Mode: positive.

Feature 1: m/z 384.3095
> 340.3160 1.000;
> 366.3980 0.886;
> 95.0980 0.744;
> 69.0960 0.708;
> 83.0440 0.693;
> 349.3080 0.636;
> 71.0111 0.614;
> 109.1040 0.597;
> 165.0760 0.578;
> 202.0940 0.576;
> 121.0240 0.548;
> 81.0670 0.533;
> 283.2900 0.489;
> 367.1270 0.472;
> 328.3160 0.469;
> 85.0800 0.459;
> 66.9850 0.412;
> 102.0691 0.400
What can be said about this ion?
Ion formula probably C22H42NO4+. A better scan would help confirm this. Much of the strong signal is not assigned to this ion. Retention time: 16.4 min.

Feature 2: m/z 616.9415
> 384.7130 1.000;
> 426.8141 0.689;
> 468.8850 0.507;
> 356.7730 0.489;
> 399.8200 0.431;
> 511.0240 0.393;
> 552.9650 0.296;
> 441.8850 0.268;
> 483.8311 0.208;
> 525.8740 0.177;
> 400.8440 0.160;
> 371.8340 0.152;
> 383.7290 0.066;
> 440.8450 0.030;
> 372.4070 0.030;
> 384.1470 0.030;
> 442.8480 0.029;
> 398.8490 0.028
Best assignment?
Reads as inorganic or metal-containing ion. Retention time: 16.4 min.

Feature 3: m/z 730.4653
> 184.0970 1.000 (C9H14NO3+);
> 119.0851 0.302 (C9H11+);
> 86.0530 0.041;
> 299.2540 0.039;
> 427.3530 0.033;
> 132.8940 0.033;
> 128.9950 0.032;
> 110.9960 0.027;
> 123.0091 0.027;
> 81.0300 0.024;
> 227.1081 0.024;
> 252.0801 0.023
Identity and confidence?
A weak lead: PS 32:3, C38H68NO10P, [M+H]+. A better scan would help confirm this. Retention time: 16.4 min.

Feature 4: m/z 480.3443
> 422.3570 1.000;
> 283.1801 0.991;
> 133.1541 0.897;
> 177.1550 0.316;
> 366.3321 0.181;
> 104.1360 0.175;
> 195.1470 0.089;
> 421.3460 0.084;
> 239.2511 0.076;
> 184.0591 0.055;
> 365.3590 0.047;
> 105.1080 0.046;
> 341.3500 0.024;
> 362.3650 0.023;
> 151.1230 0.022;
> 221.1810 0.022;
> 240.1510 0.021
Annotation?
Composition C24H51NO6P+; not identified further. A better scan would help confirm this. Much of the strong signal is not assigned to this ion. Retention time: 16.4 min.

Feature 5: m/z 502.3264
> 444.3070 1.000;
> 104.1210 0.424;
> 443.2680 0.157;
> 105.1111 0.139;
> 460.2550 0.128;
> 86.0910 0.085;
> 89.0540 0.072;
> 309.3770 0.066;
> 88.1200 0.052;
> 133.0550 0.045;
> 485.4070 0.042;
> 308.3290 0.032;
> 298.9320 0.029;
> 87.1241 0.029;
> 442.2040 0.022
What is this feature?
Ion formula probably C24H50NNaO6P+. A better scan would help confirm this. Much of the strong signal is not assigned to this ion. Retention time: 16.4 min.

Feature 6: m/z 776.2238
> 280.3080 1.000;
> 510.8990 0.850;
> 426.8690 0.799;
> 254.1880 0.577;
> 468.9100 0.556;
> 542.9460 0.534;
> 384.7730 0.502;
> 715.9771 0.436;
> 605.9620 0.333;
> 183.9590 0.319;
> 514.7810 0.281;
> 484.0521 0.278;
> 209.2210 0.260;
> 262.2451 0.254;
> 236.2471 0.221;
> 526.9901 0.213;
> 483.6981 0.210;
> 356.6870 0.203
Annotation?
Ion formula probably C32H42NO21+. Much of the strong signal is not assigned to this ion. Retention time: 16.4 min.

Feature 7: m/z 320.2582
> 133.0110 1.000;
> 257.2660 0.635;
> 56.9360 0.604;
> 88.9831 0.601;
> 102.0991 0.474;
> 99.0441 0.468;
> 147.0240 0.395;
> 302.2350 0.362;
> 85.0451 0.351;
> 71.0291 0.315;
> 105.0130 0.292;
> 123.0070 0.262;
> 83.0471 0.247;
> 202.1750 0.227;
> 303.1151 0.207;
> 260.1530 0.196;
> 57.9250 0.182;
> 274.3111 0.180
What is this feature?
Ion formula probably C20H34NO2+. Much of the strong signal is not assigned to this ion. Retention time: 16.4 min.

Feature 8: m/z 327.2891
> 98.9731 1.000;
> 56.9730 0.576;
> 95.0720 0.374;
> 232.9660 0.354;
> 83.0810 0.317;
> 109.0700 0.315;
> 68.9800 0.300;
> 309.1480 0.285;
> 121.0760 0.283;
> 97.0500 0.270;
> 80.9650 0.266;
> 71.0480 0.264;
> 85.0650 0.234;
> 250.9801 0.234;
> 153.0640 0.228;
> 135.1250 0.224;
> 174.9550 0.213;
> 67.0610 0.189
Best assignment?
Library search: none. Formula: undetermined. Retention time: 16.4 min.

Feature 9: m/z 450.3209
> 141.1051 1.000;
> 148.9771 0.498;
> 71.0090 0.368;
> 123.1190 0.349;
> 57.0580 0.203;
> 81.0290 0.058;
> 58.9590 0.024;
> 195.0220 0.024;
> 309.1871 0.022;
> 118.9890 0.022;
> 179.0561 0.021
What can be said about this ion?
Ion formula probably C26H44NO5+. A better scan would help confirm this. Much of the strong signal is not assigned to this ion. Retention time: 16.4 min.

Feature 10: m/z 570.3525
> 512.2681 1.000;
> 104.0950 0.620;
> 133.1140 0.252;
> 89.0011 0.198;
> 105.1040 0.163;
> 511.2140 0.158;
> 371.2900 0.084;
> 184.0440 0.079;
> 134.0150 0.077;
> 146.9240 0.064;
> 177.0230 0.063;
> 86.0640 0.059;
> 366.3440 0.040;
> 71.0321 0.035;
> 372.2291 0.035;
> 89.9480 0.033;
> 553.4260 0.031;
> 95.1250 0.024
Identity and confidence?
Ion formula probably C28H54NNaO7P+. A better scan would help confirm this. Much of the strong signal is not assigned to this ion. Retention time: 16.4 min.

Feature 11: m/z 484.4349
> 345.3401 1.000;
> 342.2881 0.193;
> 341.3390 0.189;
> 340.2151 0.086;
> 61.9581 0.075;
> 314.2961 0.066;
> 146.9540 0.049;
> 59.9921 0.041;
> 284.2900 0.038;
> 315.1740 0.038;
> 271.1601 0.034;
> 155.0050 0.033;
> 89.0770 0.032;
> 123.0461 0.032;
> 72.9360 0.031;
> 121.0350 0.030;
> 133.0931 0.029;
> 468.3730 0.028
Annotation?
Ion formula probably C29H58NO4+. A better scan would help confirm this. Much of the strong signal is not assigned to this ion. Retention time: 16.4 min.

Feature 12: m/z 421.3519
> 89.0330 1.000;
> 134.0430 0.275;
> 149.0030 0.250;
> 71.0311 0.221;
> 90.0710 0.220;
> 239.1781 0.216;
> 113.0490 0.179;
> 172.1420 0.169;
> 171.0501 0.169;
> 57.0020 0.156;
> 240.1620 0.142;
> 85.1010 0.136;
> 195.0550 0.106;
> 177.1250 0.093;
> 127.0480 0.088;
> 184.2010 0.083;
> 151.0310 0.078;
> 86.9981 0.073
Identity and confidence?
Composition C23H49O6+; not identified further. A better scan would help confirm this. Much of the strong signal is not assigned to this ion. Retention time: 16.4 min.

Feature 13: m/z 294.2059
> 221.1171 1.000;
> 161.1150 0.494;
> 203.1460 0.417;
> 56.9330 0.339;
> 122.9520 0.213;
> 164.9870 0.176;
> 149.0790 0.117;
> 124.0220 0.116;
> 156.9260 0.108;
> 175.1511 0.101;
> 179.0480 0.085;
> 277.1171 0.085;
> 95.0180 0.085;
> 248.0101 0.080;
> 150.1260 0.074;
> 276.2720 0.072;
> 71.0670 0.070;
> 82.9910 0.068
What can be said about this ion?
Ion formula probably C17H28NO3+. Much of the strong signal is not assigned to this ion. Retention time: 16.4 min.

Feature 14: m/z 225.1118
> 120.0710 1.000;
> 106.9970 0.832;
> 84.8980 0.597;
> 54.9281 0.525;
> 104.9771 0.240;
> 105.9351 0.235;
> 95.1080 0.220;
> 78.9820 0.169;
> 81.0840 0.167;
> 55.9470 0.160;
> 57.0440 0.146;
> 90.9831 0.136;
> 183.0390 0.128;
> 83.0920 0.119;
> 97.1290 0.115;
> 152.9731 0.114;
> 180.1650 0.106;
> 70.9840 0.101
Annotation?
Composition C12H17O4+; not identified further. A better scan would help confirm this. Much of the strong signal is not assigned to this ion. Retention time: 16.4 min.

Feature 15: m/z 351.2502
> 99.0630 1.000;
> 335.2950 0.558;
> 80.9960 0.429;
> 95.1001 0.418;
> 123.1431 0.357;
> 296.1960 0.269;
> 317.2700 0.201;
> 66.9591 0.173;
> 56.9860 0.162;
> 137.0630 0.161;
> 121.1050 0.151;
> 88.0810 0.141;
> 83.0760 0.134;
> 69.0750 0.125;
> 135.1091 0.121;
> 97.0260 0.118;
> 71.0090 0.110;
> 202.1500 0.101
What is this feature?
Composition C19H36NaO4+; not identified further. This ion alone may not settle the call. Much of the strong signal is not assigned to this ion. Retention time: 16.4 min.

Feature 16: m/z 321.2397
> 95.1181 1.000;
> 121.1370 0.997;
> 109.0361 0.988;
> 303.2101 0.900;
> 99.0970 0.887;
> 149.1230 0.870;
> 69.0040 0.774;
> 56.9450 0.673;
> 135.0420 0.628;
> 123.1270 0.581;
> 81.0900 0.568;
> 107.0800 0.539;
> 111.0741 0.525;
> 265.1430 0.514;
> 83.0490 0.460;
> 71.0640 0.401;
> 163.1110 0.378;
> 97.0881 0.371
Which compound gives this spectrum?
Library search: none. Formula: undetermined. Retention time: 16.4 min.

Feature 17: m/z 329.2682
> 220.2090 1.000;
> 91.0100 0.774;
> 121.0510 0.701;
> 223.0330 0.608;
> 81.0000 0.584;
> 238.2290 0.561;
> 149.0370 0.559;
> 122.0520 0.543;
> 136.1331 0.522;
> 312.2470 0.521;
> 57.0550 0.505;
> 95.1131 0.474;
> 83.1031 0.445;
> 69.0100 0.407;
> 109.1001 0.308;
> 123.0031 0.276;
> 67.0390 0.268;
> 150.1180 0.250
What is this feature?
Composition C19H37O4+; not identified further. A better scan would help confirm this. Much of the strong signal is not assigned to this ion. Retention time: 16.4 min.

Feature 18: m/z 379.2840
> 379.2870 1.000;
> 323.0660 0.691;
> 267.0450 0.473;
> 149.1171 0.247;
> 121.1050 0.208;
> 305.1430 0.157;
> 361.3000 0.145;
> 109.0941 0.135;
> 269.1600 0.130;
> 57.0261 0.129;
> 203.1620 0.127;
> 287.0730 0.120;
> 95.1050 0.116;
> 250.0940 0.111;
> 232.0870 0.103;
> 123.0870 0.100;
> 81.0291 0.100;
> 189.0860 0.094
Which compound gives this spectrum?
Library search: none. Formula: undetermined. Retention time: 16.4 min.

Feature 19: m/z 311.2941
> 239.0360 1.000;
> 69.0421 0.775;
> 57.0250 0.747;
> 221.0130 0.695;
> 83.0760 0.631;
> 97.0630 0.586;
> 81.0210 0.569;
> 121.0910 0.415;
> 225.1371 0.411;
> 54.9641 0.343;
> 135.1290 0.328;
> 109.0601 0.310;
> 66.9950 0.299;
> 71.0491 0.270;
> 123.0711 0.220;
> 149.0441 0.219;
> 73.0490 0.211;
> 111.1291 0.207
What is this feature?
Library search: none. Formula: undetermined. Retention time: 16.4 min.

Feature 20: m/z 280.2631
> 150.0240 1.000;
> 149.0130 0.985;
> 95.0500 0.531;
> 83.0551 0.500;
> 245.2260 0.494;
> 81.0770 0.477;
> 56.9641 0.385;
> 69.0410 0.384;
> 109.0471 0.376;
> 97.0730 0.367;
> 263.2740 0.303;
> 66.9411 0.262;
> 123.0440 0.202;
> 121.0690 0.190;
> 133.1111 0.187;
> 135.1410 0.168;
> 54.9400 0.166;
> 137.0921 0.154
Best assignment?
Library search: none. Formula: undetermined. Neutral losses: H2O + NH3 to 245.2260. Retention time: 16.4 min.

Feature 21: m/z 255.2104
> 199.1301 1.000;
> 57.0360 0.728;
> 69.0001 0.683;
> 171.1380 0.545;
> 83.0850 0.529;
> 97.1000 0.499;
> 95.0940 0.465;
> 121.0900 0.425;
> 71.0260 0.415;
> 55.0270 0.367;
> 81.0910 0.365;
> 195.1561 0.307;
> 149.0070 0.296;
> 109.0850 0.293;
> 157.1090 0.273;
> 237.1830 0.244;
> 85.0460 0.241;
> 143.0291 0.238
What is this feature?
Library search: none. Formula: undetermined. Retention time: 16.4 min.

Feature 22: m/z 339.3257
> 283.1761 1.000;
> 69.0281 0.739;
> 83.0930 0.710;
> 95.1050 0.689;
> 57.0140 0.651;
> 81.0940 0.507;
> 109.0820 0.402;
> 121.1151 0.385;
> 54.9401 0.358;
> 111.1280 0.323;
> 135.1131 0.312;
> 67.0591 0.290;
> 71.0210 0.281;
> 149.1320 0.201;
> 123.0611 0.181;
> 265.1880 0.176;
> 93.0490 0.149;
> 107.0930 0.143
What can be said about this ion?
Ion formula probably C22H43O2+. Much of the strong signal is not assigned to this ion. Retention time: 16.5 min.

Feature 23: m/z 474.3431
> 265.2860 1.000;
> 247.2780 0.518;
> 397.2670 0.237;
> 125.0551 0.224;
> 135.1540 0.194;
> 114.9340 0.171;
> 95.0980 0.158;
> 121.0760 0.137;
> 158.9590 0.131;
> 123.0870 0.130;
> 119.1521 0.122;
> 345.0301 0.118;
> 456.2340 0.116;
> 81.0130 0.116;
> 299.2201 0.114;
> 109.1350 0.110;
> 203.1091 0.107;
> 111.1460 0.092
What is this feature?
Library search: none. Formula: undetermined. Retention time: 16.5 min.

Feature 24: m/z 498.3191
> 183.9991 1.000 (C3H7NO6P+);
> 104.0960 0.832;
> 184.9901 0.470;
> 186.0641 0.370;
> 105.0910 0.294 (C5H13O2+);
> 480.4211 0.276;
> 357.3340 0.162 (C22H45O3+);
> 340.3911 0.117;
> 106.0810 0.086;
> 270.3311 0.084;
> 86.0520 0.074;
> 154.9350 0.069;
> 62.0401 0.067;
> 202.1460 0.047;
> 86.9860 0.046;
> 102.1191 0.045;
> 123.1131 0.042;
> 283.2101 0.037
Which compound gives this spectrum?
Ion formula probably C23H49NO8P+. Retention time: 16.5 min.

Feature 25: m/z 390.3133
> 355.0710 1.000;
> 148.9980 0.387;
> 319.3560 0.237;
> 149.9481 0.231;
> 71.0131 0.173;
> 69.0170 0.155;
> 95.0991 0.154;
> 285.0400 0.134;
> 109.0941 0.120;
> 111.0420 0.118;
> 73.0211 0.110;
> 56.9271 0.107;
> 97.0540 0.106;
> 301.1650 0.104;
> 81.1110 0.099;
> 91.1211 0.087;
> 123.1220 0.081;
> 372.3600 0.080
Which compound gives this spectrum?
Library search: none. Formula: undetermined. Retention time: 16.5 min.

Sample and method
Species: Homo sapiens
Instrument: Orbitrap Eclipse
Material: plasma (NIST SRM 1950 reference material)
Method: MS/MS in quadrupole linear ion trap
Title: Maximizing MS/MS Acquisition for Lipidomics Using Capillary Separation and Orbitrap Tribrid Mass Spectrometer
